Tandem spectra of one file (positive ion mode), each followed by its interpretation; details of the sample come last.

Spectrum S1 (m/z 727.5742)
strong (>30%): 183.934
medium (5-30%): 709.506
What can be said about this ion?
Best ion formula, uncertain: C41H80N2O6P+. A better scan would help confirm this. Some main peaks are unassigned, so the spectrum may be mixed. Observed at 17.0 min.

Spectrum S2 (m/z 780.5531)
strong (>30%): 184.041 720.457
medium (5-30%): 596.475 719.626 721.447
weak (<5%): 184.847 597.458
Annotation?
Best ion formula, uncertain: C44H79NO8P+. Some main peaks are unassigned, so the spectrum may be mixed. Observed at 17.1 min.

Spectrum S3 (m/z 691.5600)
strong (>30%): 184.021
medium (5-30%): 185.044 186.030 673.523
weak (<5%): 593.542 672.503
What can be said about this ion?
Reads as inorganic or metal-containing ion. A better scan would help confirm this. Observed at 17.1 min.

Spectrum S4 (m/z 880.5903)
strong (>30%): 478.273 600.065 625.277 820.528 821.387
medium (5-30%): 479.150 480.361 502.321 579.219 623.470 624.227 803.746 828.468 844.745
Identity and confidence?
Best ion formula, uncertain: C45H87NO13P+. A better scan would help confirm this. Observed at 17.3 min.

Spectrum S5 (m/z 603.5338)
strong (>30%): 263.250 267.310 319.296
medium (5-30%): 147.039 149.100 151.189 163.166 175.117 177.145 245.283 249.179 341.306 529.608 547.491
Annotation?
Best ion formula, uncertain: C39H71O4+. Some main peaks are unassigned, so the spectrum may be mixed. Observed at 17.3 min.

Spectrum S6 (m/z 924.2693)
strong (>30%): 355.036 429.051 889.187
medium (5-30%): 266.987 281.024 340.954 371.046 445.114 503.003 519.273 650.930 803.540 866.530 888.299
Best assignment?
Reads as siloxane background ion. A better scan would help confirm this. Observed at 17.4 min.

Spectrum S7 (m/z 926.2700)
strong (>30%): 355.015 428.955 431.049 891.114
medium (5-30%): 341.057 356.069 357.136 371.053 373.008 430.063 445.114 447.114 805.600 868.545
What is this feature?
Reads as siloxane background ion. A better scan would help confirm this. Observed at 17.5 min.

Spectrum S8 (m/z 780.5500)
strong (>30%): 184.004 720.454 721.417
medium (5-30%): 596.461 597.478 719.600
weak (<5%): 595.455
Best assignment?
Best ion formula, uncertain: C44H79NO8P+. Some main peaks are unassigned, so the spectrum may be mixed. Observed at 17.6 min.

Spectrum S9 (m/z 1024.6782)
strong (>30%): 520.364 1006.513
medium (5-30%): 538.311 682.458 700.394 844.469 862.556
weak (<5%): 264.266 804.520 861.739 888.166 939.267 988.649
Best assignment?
Best ion formula, uncertain: C52H98NO18+. A better scan would help confirm this. Some main peaks are unassigned, so the spectrum may be mixed. Observed at 17.7 min.

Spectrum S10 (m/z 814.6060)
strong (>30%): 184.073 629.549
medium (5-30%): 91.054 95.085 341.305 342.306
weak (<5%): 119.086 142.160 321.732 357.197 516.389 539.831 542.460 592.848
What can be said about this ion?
Fragments with one fitting formula: 95.085 C7H11+, 91.054 C7H7+. No confident formula. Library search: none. Observed at 17.9 min.

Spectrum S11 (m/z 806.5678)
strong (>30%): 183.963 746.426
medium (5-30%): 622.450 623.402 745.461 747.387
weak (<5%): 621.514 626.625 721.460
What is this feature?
Best ion formula, uncertain: C46H81NO8P+. Observed at 18.0 min.

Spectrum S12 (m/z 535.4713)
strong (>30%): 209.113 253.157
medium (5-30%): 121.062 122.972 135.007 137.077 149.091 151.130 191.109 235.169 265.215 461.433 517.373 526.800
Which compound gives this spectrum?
Ion formula C34H63O4+; adduct and structure open. A better scan would help confirm this. Observed at 18.0 min.

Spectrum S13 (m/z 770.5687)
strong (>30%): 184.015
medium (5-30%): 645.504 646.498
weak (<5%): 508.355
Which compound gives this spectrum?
Ion formula C43H81NO8P+; adduct and structure open. Likely class: Glycerophospholipids. A better scan would help confirm this. Observed at 18.1 min.

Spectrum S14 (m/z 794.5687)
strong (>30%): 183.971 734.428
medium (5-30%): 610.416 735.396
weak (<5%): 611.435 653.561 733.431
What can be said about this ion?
Best ion formula, uncertain: C45H81NO8P+. A better scan would help confirm this. Some main peaks are unassigned, so the spectrum may be mixed. Observed at 18.1 min.

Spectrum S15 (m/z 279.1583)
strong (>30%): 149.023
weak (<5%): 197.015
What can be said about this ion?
C16H23O4+; most likely C16H22O4 as [M+H]+. No structure assigned. Likely class: Benzene and substituted derivatives. Observed at 18.3 min.
Chance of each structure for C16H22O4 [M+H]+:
Dibutyl phthalate, CCCCOC(=O)c1ccccc1C(=O)OCCCC (27%)
Diisobutyl phthalate, CC(C)COC(=O)c1ccccc1C(=O)OCC(C)C (7%)
Octyl hydrogen phthalate, CCCCCCCCOC(=O)c1ccccc1C(=O)O (6%)
not listed (60%)
Peak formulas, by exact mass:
149.023: C8H5O3+ loss of C8H18O

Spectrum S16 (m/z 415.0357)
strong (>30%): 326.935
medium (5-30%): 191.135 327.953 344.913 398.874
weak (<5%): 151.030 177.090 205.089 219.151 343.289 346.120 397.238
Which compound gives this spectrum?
Reads as inorganic or metal-containing ion. A better scan would help confirm this. Observed at 18.5 min.

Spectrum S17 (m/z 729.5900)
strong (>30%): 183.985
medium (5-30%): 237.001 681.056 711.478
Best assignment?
Best ion formula, uncertain: C41H82N2O6P+. A better scan would help confirm this. Some main peaks are unassigned, so the spectrum may be mixed. Observed at 18.5 min.

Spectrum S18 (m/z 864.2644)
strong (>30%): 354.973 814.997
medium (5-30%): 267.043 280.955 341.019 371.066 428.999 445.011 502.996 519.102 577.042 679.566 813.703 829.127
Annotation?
Reads as siloxane background ion. A better scan would help confirm this. Observed at 18.8 min.

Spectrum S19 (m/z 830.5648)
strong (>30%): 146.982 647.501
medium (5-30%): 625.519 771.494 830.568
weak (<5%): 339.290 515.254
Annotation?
C46H82NNaO8P+; most likely C46H82NO8P as [M+Na]+. No structure assigned. Likely class: Glycerophospholipids. Observed at 18.8 min.
Peak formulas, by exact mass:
830.568: C46H82NNaO8P+ precursor
771.494: C43H73NaO8P+ loss of C3H9N
146.982: C2H5NaO4P+

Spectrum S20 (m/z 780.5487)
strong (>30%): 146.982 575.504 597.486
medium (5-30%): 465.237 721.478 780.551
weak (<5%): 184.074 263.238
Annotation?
C42H80NNaO8P+; most likely C42H80NO8P as [M+Na]+. No structure assigned. Likely class: Glycerophospholipids. Observed at 19.0 min.
Peak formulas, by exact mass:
780.551: C42H80NNaO8P+ precursor
721.478: C39H71NaO8P+ loss of C3H9N
575.504: C37H67O4+
465.237: C23H39NaO6P+
146.982: C2H5NaO4P+

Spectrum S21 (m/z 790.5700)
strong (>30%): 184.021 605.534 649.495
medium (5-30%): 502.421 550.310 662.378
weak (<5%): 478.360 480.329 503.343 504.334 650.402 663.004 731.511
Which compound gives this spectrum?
Best ion formula, uncertain: C46H81NO7P+. A better scan would help confirm this. Observed at 19.1 min.

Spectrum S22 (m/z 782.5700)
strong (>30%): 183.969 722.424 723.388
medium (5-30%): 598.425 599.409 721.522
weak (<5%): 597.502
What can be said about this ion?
Best ion formula, uncertain: C44H81NO8P+. A better scan would help confirm this. Some main peaks are unassigned, so the spectrum may be mixed. Observed at 19.2 min.

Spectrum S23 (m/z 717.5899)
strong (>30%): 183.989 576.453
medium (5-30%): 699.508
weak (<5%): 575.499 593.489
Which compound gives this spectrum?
Ion formula C40H82N2O6P+; adduct and structure open. A better scan would help confirm this. Observed at 19.3 min.

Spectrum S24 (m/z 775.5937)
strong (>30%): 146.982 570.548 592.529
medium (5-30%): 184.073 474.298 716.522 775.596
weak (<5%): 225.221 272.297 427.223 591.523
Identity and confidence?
Best ion formula, uncertain: C42H84N2O8P+. A better scan would help confirm this. Observed at 19.4 min.
Peak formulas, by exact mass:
775.596: C42H84N2O8P+ precursor
716.522: C39H75NO8P+ loss of C3H9N
592.529: C37H70NO4+ loss of C5H14NO4P
474.298: C24H45NO6P+
184.073: C5H15NO4P+

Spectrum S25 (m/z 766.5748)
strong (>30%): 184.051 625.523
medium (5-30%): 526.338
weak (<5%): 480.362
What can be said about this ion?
Best ion formula, uncertain: C44H81NO7P+. A better scan would help confirm this. Observed at 19.6 min.
Peak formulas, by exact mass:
184.051: C12H8O2+•

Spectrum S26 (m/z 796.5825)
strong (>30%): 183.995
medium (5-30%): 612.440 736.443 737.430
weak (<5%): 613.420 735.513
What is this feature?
Best ion formula, uncertain: C45H83NO8P+. Observed at 19.6 min.
Peak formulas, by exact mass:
612.440: C34H63NO6P+ loss of C11H20O2

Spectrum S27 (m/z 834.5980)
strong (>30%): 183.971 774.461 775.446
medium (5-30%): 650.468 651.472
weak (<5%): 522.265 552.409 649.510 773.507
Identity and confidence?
Best ion formula, uncertain: C48H85NO8P+. A better scan would help confirm this. Some main peaks are unassigned, so the spectrum may be mixed. Observed at 19.7 min.

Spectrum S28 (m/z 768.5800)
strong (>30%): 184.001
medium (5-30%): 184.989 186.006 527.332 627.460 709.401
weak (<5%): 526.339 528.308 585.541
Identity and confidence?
A weak lead: PC 36:3, C44H82NO8P, [M+H-H2O]+. The selected precursor is its M+2 isotope peak. Observed at 19.7 min.

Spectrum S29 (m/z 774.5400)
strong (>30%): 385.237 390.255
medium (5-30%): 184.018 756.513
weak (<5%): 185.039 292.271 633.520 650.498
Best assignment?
Ion formula C45H77NO7P+; adduct and structure open. Likely class: Glycerophospholipids. A better scan would help confirm this. Observed at 19.8 min.
Peak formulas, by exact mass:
385.237: C24H33O4+

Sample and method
Sample origin: Homo sapiens
MS platform: LTQ Velos ETD
Material: blood plasma
Clinical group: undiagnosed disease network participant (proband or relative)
Method: LC-MS/MS lipidomics positive mode
Dataset: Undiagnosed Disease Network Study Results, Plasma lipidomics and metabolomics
